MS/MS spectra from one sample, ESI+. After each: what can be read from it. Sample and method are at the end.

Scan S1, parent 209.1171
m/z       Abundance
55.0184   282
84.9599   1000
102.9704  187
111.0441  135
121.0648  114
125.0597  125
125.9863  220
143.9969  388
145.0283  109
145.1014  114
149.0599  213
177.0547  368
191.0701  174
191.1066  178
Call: Tentative composition C12H17O3+. Some main peaks are unassigned, so the spectrum may be mixed. tR 2.7 min.

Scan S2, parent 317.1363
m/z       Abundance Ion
81.0701   167       C6H9+
95.0856   139       C7H11+
107.0855  180       C8H11+
109.1013  157       C8H13+
121.1013  135       C9H13+ loss of C7H9NaO5
123.1168  140       C9H15+ loss of C7H7NaO5
133.1012  186       C10H13+ loss of C6H9NaO5
145.1013  155       C11H13+ loss of C5H9NaO5
147.1169  165       C11H15+ loss of C5H7NaO5
253.1952  300
271.2056  259
299.1254  271       C16H20NaO4+ loss of H2O
299.2000  237
317.1360  1000      precursor
Call: C16H22NaO5+; most likely C16H22O5 as [M+Na]+. No structure assigned. tR 2.8 min.

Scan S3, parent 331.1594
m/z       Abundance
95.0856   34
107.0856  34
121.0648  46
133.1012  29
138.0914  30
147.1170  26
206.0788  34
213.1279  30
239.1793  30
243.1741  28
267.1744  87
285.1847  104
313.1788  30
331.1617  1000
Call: Small ions: 147.1170 C11H15+, 133.1012 C10H13+, 107.0856 C8H11+, 95.0856 C7H11+. tR 2.8 min.

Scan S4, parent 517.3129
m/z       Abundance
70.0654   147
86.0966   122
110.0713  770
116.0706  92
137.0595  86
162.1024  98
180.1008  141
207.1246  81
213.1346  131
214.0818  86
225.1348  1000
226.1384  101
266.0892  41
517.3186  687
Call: Small ions: 162.1024 C9H12N3+, 116.0706 C5H10NO2+, 86.0966 C5H12N+, 70.0654 C4H8N+. Tentative formulas, best first: C26H41N6O5+ (score 0.13, explains 97%). tR 2.8 min.

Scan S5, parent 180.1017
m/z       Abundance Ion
56.9653   146
79.0545   78        C6H7+ loss of C4H7NO2
91.0543   71        C7H7+ loss of C3H7NO2
93.0700   78        C7H9+ loss of C3H5NO2
97.9914   71
105.0700  173       C8H9+ loss of C2H5NO2
117.0699  91        C9H9+ loss of CH5NO2
120.0809  107       C8H10N+ loss of C2H4O2
121.1012  156       C9H13+ loss of CHNO2
133.0649  208       C9H9O+ loss of CH5NO
135.0805  140       C9H11O+ loss of CH3NO
138.0915  118       C8H12NO+ loss of C2H2O
163.0756  58        C10H11O2+ loss of NH3
180.1020  1000      precursor
Call: C10H14NO2+; most likely C10H13NO2 as [M+H]+. No structure assigned. tR 2.7 min.

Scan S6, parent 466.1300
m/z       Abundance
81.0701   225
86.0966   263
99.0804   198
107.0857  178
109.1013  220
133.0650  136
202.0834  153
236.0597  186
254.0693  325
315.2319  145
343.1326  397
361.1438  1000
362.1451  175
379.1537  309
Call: Small ions: 109.1013 C8H13+, 107.0857 C8H11+, 86.0966 C5H12N+, 81.0701 C6H9+. tR 2.8 min.

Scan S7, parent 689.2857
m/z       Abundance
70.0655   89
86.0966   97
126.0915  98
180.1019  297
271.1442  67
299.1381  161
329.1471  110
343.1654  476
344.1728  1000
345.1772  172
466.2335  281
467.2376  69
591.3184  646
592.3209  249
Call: Small ions: 86.0966 C5H12N+, 70.0655 C4H8N+. tR 2.8 min.

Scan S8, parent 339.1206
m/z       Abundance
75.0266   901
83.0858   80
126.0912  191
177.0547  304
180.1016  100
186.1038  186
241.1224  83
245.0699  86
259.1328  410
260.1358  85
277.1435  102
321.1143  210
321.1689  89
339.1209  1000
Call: Tentative composition C20H19O5+. This scan alone may not settle the call. tR 2.7 min.

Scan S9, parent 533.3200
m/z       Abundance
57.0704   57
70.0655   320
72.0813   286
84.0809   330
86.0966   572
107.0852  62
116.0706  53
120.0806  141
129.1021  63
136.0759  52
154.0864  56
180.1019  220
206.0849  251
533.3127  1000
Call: Small ions: 120.0806 C8H10N+, 116.0706 C5H10NO2+, 107.0852 C8H11+, 86.0966 C5H12N+, 84.0809 C5H10N+, 72.0813 C4H10N+, 70.0655 C4H8N+, 57.0704 C4H9+. tR 2.7 min.

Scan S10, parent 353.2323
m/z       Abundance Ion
81.0701   490       C6H9+
95.0856   462       C7H11+
107.0856  379       C8H11+
109.1012  366       C8H13+
126.0914  812
134.0963  460
147.1169  549       C11H15+
193.1223  387       C12H17O2+ loss of C8H16O3
229.1953  663       C17H25+ loss of C3H8O5
253.1949  759       C19H25+ loss of CH8O5
271.2053  1000      C19H27O+ loss of CH6O4
289.2159  982       C19H29O2+ loss of CH2O2 + H2O
291.1697  777
299.1999  474       C20H27O2+ loss of 3 H2O
Call: C20H33O5+; most likely C20H32O5 as [M+H]+. No structure assigned. This scan alone may not settle the call. tR 2.7 min.

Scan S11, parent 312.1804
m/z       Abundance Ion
81.0701   46        C6H9+
99.0442   44        C5H7O2+
145.0648  60        C10H9O+ loss of C6H17NO4
163.0754  47        C10H11O2+ loss of C6H15NO3
199.1117  149       C14H15O+ loss of C2H11NO4
213.1275  101       C15H17O+ loss of CH9NO4
229.1224  43        C15H17O2+ loss of CH9NO3
241.1222  161       C16H17O2+ loss of H9NO3
247.1324  201       C15H19O3+ loss of CH7NO2
249.0912  66
259.1327  1000      C16H19O3+ loss of 2 H2O + NH3
260.1359  185
277.1430  775       C16H21O4+ loss of H2O + NH3
278.1465  142
Call: Tentative composition C16H26NO5+. tR 2.8 min.

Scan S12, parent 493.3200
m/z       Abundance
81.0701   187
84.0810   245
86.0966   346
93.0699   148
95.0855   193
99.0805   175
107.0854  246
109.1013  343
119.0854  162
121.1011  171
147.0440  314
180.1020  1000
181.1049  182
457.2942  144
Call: Small ions: 121.1011 C9H13+, 119.0854 C9H11+, 109.1013 C8H13+, 107.0854 C8H11+, 95.0855 C7H11+, 93.0699 C7H9+, 86.0966 C5H12N+, 84.0810 C5H10N+, 81.0701 C6H9+. tR 2.8 min.

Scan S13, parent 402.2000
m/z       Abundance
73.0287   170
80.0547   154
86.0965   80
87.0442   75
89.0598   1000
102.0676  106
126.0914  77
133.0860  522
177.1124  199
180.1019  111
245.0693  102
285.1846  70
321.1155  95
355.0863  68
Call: Small ions: 89.0598 C4H9O2+, 87.0442 C4H7O2+, 86.0965 C5H12N+, 73.0287 C3H5O2+. tR 2.7 min.

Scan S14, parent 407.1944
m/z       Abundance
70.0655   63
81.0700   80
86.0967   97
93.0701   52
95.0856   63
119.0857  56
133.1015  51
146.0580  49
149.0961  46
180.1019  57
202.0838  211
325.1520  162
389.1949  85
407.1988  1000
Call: Small ions: 133.1015 C10H13+, 119.0857 C9H11+, 95.0856 C7H11+, 93.0701 C7H9+, 86.0967 C5H12N+, 81.0700 C6H9+, 70.0655 C4H8N+. tR 2.7 min.

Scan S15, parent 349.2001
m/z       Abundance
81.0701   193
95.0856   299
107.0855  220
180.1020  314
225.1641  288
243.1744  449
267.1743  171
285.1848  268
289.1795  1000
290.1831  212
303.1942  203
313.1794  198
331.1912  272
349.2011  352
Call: Precursor loses H2O to 331.1912, CH2O2 to 303.1942, C2H4O2 to 289.1795, CH2O2 + H2O to 285.1848. Small ions: 107.0855 C8H11+, 95.0856 C7H11+, 81.0701 C6H9+. tR 2.7 min.

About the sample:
Organism: Rattus norvegicus
MS platform: Q Exactive
Study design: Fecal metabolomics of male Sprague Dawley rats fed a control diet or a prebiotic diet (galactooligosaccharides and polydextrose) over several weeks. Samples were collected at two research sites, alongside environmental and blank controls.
This injection: material: feces
Dataset: ONR RatStudy
Tags: Sleep Deprivation
